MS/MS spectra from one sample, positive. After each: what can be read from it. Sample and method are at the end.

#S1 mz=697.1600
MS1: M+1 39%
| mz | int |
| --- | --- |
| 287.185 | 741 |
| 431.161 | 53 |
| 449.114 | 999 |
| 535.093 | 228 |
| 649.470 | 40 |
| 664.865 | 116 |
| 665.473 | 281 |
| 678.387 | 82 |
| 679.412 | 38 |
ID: Ion formula probably C30H33O19+. Estimated probability 0.54. Elutes at 38.3 min. Energy setting: 35.
Fragment ions: 535.093 C20H23O17+; 449.114 C14H25O16+

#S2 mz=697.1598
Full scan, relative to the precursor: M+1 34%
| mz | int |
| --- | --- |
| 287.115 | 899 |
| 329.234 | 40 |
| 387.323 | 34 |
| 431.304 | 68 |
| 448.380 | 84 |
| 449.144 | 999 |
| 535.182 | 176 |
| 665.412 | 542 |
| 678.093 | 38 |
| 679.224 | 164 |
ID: The ion is C30H33O19+. A better scan would help confirm this. Elutes at 38.3 min. Energy setting: 35.

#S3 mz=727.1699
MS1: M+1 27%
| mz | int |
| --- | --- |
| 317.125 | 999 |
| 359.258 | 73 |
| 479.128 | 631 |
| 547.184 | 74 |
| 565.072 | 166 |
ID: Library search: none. Formula candidates: C23H41N2O20P2+ (score 0.12, explains 100%). Elutes at 38.3 min. Energy setting: 35.

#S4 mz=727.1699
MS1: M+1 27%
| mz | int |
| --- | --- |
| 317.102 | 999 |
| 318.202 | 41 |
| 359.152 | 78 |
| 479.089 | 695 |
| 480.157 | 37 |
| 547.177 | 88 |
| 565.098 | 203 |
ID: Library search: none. Formula candidates: C25H36N4O19P+ (score 0.14, explains 97%). Elutes at 38.3 min. Energy setting: 35.

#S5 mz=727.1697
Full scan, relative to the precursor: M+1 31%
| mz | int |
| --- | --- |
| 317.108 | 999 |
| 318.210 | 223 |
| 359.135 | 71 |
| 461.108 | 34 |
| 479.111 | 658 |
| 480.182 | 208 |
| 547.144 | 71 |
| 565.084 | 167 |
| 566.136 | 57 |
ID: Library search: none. Formula candidates: C25H36N4O19P+ (score 0.28, explains 90%). Elutes at 38.3 min. Energy setting: 35.

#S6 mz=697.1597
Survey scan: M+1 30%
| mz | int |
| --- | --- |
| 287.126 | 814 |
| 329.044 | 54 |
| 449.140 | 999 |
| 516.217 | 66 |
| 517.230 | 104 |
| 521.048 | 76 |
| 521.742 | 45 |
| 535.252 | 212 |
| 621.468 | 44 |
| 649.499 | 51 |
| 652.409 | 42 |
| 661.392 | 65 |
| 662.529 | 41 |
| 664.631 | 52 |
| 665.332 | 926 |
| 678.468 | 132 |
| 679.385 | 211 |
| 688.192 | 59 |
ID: The ion is C30H33O19+. A better scan would help confirm this. Elutes at 38.3 min. Energy setting: 35.

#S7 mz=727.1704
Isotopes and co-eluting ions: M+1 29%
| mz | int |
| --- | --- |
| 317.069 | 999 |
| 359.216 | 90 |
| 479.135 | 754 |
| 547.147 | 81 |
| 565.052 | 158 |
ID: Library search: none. Formula candidates: C25H36N4O19P+ (score 0.34, explains 90%). Elutes at 38.5 min. Energy setting: 35.

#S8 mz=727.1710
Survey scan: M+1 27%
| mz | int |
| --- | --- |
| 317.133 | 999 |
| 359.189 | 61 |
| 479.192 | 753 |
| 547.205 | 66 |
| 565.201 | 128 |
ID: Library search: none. Formula candidates: C25H36N4O19P+ (score 0.15, explains 91%). Elutes at 38.5 min. Energy setting: 35.

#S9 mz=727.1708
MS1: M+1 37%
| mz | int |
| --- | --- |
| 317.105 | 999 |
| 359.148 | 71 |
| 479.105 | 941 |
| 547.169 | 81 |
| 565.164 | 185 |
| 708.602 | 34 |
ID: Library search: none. Formula candidates: C25H36N4O19P+ (score 0.12, explains 86%). Elutes at 38.6 min. Energy setting: 35.

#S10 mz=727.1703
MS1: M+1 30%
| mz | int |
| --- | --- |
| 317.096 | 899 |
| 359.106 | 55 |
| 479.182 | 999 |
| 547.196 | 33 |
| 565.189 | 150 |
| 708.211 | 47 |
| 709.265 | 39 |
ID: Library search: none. Formula candidates: C25H36N4O19P+ (score 0.13, explains 82%). Elutes at 38.7 min. Energy setting: 35.

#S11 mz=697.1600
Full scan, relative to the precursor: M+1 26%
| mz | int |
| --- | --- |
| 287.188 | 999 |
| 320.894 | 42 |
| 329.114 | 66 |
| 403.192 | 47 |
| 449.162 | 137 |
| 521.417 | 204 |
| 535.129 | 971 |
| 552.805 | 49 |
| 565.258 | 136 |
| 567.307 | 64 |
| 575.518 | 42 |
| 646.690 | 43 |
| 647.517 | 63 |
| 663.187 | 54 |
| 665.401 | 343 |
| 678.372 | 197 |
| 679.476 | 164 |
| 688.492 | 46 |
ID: Ion formula probably C30H33O19+. A better scan would help confirm this. Elutes at 38.8 min. Energy setting: 35.

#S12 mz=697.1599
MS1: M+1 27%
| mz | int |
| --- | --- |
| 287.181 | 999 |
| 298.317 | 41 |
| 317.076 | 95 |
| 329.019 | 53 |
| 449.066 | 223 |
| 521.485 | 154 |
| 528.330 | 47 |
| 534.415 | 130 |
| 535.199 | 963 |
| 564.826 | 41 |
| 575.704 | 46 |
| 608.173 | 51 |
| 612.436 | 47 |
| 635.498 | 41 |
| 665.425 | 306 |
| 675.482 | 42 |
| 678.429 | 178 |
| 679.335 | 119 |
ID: Ion formula probably C30H33O19+. A better scan would help confirm this. Some main peaks are unassigned, so the spectrum may be mixed. Elutes at 38.8 min. Energy setting: 35.

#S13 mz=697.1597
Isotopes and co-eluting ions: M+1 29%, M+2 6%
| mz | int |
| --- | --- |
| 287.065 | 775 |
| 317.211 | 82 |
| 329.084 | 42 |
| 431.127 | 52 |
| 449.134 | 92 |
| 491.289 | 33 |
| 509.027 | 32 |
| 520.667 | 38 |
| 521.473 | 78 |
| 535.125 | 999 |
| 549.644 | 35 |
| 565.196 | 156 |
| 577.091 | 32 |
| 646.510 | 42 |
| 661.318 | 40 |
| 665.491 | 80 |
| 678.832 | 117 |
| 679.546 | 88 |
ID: Ion formula probably C30H33O19+. A better scan would help confirm this. Elutes at 38.8 min. Energy setting: 35.

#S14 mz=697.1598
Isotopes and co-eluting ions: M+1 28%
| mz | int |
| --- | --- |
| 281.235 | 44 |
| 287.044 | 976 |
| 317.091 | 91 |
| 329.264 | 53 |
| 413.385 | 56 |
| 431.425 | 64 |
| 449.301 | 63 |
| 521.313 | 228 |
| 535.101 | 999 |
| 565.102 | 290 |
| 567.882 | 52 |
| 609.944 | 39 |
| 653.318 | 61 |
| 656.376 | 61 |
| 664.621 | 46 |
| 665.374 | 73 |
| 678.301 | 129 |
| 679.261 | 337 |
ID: Ion formula probably C30H33O19+. A better scan would help confirm this. Some main peaks are unassigned, so the spectrum may be mixed. Elutes at 38.9 min. Energy setting: 35.

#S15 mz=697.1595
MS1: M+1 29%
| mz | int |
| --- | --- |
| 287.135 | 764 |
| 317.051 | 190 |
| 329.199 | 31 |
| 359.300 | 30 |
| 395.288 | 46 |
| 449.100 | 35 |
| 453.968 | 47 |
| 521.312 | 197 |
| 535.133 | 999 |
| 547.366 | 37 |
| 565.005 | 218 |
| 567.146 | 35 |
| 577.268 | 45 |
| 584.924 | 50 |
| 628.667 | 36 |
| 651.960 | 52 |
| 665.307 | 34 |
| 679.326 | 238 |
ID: Ion formula probably C30H33O19+. A better scan would help confirm this. Elutes at 38.9 min. Energy setting: 35.

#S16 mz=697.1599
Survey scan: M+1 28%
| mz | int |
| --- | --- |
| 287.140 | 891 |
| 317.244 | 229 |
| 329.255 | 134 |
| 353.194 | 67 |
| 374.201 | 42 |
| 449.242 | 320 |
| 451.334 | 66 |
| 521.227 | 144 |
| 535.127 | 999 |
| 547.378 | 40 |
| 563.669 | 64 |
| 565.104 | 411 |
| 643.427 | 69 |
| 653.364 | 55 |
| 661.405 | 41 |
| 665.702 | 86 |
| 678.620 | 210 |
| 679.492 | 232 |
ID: Ion formula probably C30H33O19+. A better scan would help confirm this. Some main peaks are unassigned, so the spectrum may be mixed. Elutes at 38.9 min. Energy setting: 35.

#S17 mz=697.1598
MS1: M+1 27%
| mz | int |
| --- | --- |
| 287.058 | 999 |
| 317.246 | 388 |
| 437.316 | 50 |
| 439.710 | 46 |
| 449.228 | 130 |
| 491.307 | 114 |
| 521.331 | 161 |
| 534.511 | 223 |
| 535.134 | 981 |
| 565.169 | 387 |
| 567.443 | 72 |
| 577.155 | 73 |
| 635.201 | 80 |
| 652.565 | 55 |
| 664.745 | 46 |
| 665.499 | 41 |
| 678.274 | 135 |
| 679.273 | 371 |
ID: Ion formula probably C30H33O19+. Elutes at 38.9 min. Energy setting: 35.

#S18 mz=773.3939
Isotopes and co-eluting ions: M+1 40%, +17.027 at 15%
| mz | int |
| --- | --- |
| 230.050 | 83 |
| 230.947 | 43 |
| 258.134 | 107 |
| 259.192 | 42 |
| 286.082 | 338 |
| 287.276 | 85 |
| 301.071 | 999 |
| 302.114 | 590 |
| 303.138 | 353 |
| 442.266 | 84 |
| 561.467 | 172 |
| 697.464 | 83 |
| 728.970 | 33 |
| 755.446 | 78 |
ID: Ion formula probably C38H61O16+. A better scan would help confirm this. Estimated probability 0.76. Elutes at 39.0 min. Energy setting: 35.
Fragment ions: 303.138 C21H19O2+; 302.114 C17H18O5+•; 301.071 C16H13O6+

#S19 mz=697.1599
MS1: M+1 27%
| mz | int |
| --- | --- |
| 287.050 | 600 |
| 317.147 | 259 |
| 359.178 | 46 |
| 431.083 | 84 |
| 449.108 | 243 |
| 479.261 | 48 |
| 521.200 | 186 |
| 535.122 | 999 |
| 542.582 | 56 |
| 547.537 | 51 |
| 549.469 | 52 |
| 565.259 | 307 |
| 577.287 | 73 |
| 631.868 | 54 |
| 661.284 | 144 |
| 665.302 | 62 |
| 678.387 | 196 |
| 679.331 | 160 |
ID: [M+H]+ of C30H32O19; a weak lead is Kaempferol 3-(6''-malonylglucoside)-7-glucoside, O=C(O)CC(=O)OCC1OC(Oc2c(-c3ccc(O)cc3)oc3cc(OC4OC(CO)C(O)C(O)C4O)cc(O)c3c2=O)C(O)C(O)C1O or something close to it. Estimated probability 0.54. Elutes at 39.0 min. Energy setting: 35.
Fragment ions: 535.122 C28H23O11+; 449.108 C21H21O11+; 431.083 C17H19O13+

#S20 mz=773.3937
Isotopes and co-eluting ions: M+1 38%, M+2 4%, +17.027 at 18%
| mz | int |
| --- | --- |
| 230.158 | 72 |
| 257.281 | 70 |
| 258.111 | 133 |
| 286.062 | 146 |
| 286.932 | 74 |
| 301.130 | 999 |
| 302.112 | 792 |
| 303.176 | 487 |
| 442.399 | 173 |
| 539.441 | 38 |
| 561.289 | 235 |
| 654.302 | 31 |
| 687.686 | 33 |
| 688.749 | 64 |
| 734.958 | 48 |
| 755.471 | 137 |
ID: Ion formula probably C38H61O16+. A better scan would help confirm this. Elutes at 39.0 min. Energy setting: 35.

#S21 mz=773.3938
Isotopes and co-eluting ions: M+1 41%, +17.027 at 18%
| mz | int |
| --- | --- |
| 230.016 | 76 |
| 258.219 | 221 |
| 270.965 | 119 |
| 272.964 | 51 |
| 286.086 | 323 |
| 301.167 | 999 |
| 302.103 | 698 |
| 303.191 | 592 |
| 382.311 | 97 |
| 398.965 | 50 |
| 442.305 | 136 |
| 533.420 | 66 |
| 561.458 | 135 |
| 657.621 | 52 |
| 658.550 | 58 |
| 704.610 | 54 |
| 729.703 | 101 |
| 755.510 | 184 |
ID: Ion formula probably C38H61O16+. A better scan would help confirm this. Some main peaks are unassigned, so the spectrum may be mixed. Elutes at 39.0 min. Energy setting: 35.

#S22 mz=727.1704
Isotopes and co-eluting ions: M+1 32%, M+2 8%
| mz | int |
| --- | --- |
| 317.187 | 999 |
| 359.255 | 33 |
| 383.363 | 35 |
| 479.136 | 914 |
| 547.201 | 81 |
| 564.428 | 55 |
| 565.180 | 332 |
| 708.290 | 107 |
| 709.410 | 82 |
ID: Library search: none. Formula candidates: C25H36N4O19P+ (score 0.12, explains 61%). Elutes at 39.1 min. Energy setting: 35.

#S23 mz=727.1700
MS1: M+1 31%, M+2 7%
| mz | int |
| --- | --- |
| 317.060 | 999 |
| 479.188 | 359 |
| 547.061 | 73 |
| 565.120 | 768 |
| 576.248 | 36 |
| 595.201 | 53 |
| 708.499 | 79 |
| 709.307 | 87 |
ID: Ion formula probably C31H35O20+. Estimated probability 0.57. Elutes at 39.2 min. Energy setting: 35.
Fragment ions: 595.201 C28H35O14+; 565.120 C25H25O15+

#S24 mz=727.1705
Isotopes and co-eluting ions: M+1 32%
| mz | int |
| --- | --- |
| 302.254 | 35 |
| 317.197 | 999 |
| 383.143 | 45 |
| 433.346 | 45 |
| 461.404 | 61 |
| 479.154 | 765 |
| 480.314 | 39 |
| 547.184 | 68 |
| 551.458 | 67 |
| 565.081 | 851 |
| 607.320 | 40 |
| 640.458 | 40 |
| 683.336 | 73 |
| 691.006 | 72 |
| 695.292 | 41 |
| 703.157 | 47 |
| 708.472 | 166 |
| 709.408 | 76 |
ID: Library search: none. Formula candidates: C31H35O20+ (score 0.68, explains 45%). If right, neutral C31H34O20, [M+H]+. Assuming C31H35O20+: fragment formulas: 565.081 C24H21O16+, 479.154 C23H27O11+, 383.143 C29H19O+. Elutes at 39.4 min. Energy setting: 35.

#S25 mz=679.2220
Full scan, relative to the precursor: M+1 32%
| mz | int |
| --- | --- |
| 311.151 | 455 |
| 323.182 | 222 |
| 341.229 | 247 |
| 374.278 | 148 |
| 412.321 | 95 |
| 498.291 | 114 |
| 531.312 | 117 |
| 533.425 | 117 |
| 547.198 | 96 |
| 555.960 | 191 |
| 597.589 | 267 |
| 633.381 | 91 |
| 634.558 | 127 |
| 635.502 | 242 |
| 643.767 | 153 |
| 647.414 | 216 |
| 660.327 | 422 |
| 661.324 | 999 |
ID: Ion formula probably C30H40NaO16+. A better scan would help confirm this. Some main peaks are unassigned, so the spectrum may be mixed. Elutes at 39.4 min. Energy setting: 35.

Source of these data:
Listed for the study as a whole: Petroselinum crispum, blank sample
Acquired on: LTQ-FT (Thermo Fisher Scientific)
Sample: cultivar: Paramount; organism: Petroselinum crispum; treatment: cultivation shelf grown, 34S labeled; tissue: shoot
Title: LC-MS analysis of parsley
